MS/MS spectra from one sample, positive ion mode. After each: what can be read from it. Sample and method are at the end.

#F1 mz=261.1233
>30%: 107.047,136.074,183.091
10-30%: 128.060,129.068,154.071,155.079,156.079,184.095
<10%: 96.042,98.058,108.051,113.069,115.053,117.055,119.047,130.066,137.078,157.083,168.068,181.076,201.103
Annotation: Tentatively cyclo(tyrosyl-prolyl), O=C1NC(Cc2ccc(O)cc2)C(=O)N2CCCC12 or a related isomer (C14H16N2O3, [M+H]+). Likely class: Carboxylic acids and derivatives. Estimated probability 0.65. Elutes at 130 s.
Candidates for C14H16N2O3 [M+H]+, with the chance of each: 0.65 cyclo(tyrosyl-prolyl), O=C1NC(Cc2ccc(O)cc2)C(=O)N2CCCC12; 0.05 O=C1NC2CCCN(C2=O)C1Cc1ccc(O)cc1; 0.04 O=C1CN2C(=O)C(CCC2Cc2ccc(O)cc2)N1; 0.26 something else
Annotated peaks: 183.091 = C12H11N2+ loss of C2H6O3; 156.079 = C11H10N+; 155.079 = C7H11N2O2+; 136.074 = C8H10NO+; 129.068 = C10H9+; 119.047 = C8H7O+; 115.053 = C9H7+; 113.069 = C5H9N2O+; 107.047 = C7H7O+; 98.058 = C5H8NO+

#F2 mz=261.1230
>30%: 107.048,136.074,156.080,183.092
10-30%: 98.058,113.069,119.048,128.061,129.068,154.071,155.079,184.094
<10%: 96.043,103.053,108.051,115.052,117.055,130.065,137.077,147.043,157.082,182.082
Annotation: Tentatively cyclo(tyrosyl-prolyl), O=C1NC(Cc2ccc(O)cc2)C(=O)N2CCCC12 or a related isomer (C14H16N2O3, [M+H]+). Likely class: Carboxylic acids and derivatives. Estimated probability 0.65. Elutes at 141 s.
Candidates for C14H16N2O3 [M+H]+, with the chance of each: 0.65 cyclo(tyrosyl-prolyl), O=C1NC(Cc2ccc(O)cc2)C(=O)N2CCCC12; 0.05 O=C1NC2CCCN(C2=O)C1Cc1ccc(O)cc1; 0.04 O=C1CN2C(=O)C(CCC2Cc2ccc(O)cc2)N1; 0.26 something else
Annotated peaks: 183.092 = C12H11N2+ loss of C2H6O3; 156.080 = C11H10N+; 155.079 = C7H11N2O2+; 147.043 = C9H7O2+; 136.074 = C8H10NO+; 130.065 = C9H8N+; 129.068 = C10H9+; 119.048 = C8H7O+; 117.055 = C5H9O3+; 113.069 = C5H9N2O+; 107.048 = C7H7O+; 98.058 = C5H8NO+

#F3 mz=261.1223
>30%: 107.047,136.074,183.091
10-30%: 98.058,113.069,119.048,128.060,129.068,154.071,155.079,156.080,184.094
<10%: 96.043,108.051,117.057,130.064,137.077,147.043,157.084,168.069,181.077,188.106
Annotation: Tentatively cyclo(tyrosyl-prolyl), O=C1NC(Cc2ccc(O)cc2)C(=O)N2CCCC12 or a related isomer (C14H16N2O3, [M+H]+). Likely class: Carboxylic acids and derivatives. Estimated probability 0.65. Elutes at 143 s.
Candidates for C14H16N2O3 [M+H]+, with the chance of each: 0.65 cyclo(tyrosyl-prolyl), O=C1NC(Cc2ccc(O)cc2)C(=O)N2CCCC12; 0.05 O=C1NC2CCCN(C2=O)C1Cc1ccc(O)cc1; 0.04 O=C1CN2C(=O)C(CCC2Cc2ccc(O)cc2)N1; 0.26 something else
Annotated peaks: 183.091 = C12H11N2+ loss of C2H6O3; 156.080 = C11H10N+; 155.079 = C7H11N2O2+; 136.074 = C8H10NO+; 130.064 = C9H8N+; 129.068 = C10H9+; 119.048 = C8H7O+; 113.069 = C5H9N2O+; 107.047 = C7H7O+; 98.058 = C5H8NO+

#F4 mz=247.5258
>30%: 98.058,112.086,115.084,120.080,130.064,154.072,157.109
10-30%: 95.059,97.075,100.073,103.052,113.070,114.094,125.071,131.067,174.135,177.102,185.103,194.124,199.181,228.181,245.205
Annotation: No confident match or formula. Elutes at 186 s.

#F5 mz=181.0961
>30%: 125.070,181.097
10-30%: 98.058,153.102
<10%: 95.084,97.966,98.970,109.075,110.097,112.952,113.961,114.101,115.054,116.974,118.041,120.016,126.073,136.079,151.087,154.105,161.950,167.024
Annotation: Tentative composition C9H13N2O2+. This scan alone may not settle the call. Estimated probability 0.89. Elutes at 207 s.
Annotated peaks: 181.097 = C9H13N2O2+ precursor; 153.102 = C8H13N2O+ loss of CO; 125.070 = C6H9N2O+ loss of C3H4O; 109.075 = C6H9N2+ loss of C3H4O2; 98.058 = C5H8NO+ loss of C4H5NO

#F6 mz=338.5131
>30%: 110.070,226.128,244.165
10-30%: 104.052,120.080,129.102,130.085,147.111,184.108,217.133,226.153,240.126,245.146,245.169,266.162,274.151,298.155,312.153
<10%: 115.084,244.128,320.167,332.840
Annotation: By mass alone: 115.084 C5H11N2O+. Elutes at 218 s.

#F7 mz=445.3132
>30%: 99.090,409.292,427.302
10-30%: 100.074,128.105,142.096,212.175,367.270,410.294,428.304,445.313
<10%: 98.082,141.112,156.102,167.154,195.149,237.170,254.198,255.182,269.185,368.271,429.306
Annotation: Tentative composition C20H41N6O5+. Another ion of the same compound would help confirm this. Estimated probability 0.86. Elutes at 283 s.
Annotated peaks: 445.313 = C20H41N6O5+ precursor; 427.302 = C20H39N6O4+ loss of H2O; 409.292 = C20H37N6O3+ loss of 2 H2O; 367.270 = C19H35N4O3+ loss of CH6N2O2; 195.149 = C11H19N2O+; 156.102 = C8H14NO2+; 142.096 = C6H12N3O+; 141.112 = C6H13N4+; 128.105 = C7H14NO+; 100.074 = C5H10NO+; 99.090 = C5H11N2+

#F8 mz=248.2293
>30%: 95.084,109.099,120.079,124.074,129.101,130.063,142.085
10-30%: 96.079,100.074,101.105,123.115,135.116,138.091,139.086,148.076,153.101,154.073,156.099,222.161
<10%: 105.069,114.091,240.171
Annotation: By mass alone: 101.105 C5H13N2+. Elutes at 391 s.

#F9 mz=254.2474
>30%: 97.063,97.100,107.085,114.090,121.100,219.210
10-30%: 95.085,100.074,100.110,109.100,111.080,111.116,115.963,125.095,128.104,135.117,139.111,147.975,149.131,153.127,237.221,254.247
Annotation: Probably FA 16:1 amide, C16H31NO, as [M+H]+. Estimated probability 0.75. Elutes at 676 s.
Annotated peaks: 254.247 = C16H32NO+ precursor; 237.221 = C16H29O+ loss of NH3; 219.210 = C16H27+ loss of H2O + NH3; 153.127 = C10H17O+; 139.111 = C9H15O+; 135.117 = C10H15+; 125.095 = C8H13O+; 121.100 = C9H13+; 114.090 = C6H12NO+; 111.116 = C8H15+; 111.080 = C7H11O+; 109.100 = C8H13+; 107.085 = C8H11+; 100.110 = C6H14N+; 100.074 = C5H10NO+; 97.100 = C7H13+; 97.063 = C6H9O+; 95.085 = C7H11+

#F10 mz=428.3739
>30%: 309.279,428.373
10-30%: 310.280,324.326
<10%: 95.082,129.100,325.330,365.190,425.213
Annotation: Tentative composition C25H50NO4+. This scan alone may not settle the call. Estimated probability 0.79. Elutes at 690 s.
Candidates for C25H50NO4 [M]+, with the chance of each: 0.42 CCCCCCCCC=CCCCCCCCC(=O)OCC[N+](C)(CCO)CCO; 0.58 something else
Annotated peaks: 428.373 = C25H50NO4+ precursor; 324.326 = C21H42NO+; 309.279 = C20H37O2+

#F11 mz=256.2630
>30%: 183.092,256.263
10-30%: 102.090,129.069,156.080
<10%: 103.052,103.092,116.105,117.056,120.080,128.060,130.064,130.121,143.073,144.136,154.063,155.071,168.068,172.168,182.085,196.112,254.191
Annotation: Tentative composition C16H34NO+. This scan alone may not settle the call. Elutes at 730 s.

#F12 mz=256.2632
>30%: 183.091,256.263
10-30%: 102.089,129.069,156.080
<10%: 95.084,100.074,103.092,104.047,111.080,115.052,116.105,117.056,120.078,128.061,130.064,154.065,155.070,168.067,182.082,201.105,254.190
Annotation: Tentative composition C16H34NO+. This scan alone may not settle the call. Elutes at 732 s.

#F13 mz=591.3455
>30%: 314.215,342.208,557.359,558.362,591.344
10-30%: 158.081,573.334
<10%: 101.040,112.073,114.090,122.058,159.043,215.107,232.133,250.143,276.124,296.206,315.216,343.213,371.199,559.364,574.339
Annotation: Mass differences fit H2O to 573.334, H2S to 557.359. Tentative formulas, best first: C32H51N2O6S+ (score 0.14, explains 100%). Elutes at 736 s.

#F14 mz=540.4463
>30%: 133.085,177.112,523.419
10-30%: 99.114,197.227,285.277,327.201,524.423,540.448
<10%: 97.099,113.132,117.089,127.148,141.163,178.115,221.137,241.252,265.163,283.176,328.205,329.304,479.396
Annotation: Mass differences fit NH3 to 523.419. By mass alone: 141.163 C10H21+, 127.148 C9H19+, 113.132 C8H17+, 99.114 C7H15+. Elutes at 765 s.

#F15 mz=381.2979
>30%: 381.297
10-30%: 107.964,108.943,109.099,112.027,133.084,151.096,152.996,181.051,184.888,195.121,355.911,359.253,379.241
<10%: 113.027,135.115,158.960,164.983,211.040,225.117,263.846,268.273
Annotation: Tentative composition C21H42NaO4+. Another ion of the same compound would help confirm this. Elutes at 804 s.

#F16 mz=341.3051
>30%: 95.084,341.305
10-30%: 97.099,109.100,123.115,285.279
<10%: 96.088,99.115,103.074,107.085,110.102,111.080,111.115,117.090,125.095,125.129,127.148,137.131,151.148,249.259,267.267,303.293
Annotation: Probably MG 18:0, C21H42O4, as [M+H-H2O]+. Estimated probability 0.82. Elutes at 810 s.
Annotated peaks: 341.305 = C21H41O3+ precursor; 285.279 = C18H37O2+ loss of C3H4O; 267.267 = C18H35O+ loss of C3H6O2; 151.148 = C11H19+; 137.131 = C10H17+; 127.148 = C9H19+; 125.095 = C8H13O+; 123.115 = C9H15+; 117.090 = C6H13O2+; 111.115 = C8H15+; 111.080 = C7H11O+; 109.100 = C8H13+; 107.085 = C8H11+; 103.074 = C5H11O2+; 99.115 = C7H15+; 97.099 = C7H13+; 95.084 = C7H11+

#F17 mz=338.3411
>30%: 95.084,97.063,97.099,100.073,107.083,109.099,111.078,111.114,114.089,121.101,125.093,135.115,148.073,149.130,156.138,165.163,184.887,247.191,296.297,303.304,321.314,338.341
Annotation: Ion C22H44NO+, likely [M+H]+ of C22H43NO; structure open. Estimated probability 0.95. Elutes at 851 s.
Annotated peaks: 338.341 = C22H44NO+ precursor; 321.314 = C22H41O+ loss of NH3; 303.304 = C22H39+ loss of H2O + NH3; 165.163 = C12H21+; 156.138 = C9H18NO+; 149.130 = C11H17+; 135.115 = C10H15+; 125.093 = C8H13O+; 121.101 = C9H13+; 114.089 = C6H12NO+; 111.114 = C8H15+; 111.078 = C7H11O+; 109.099 = C8H13+; 107.083 = C8H11+; 100.073 = C5H10NO+; 97.099 = C7H13+; 97.063 = C6H9O+; 95.084 = C7H11+

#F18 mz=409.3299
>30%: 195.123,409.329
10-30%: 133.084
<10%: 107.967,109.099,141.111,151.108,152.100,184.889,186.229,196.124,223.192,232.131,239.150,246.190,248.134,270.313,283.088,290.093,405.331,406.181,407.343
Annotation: Tentative composition C23H46NaO4+. Another ion of the same compound would help confirm this. Elutes at 873 s.

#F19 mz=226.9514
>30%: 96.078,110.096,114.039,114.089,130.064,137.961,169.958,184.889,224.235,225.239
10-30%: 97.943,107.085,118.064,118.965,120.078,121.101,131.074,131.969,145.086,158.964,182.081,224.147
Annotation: Unknown. Elutes at 888 s.

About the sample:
Organism or sample type: Xenorhabdus
Acquired on: impact
Study design: UPLC-HRMS screen of 30 entomopathogenic bacterial strains of the genera Xenorhabdus and Photorhabdus. Culture extracts of each strain were measured alongside blanks and medium controls to compare their metabolite profiles.
Preparation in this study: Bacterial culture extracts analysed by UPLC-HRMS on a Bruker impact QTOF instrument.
Study: Xenorhabdus Photorhabdus GoetheUni
Keywords: Xenorhabdus, Photorhabus
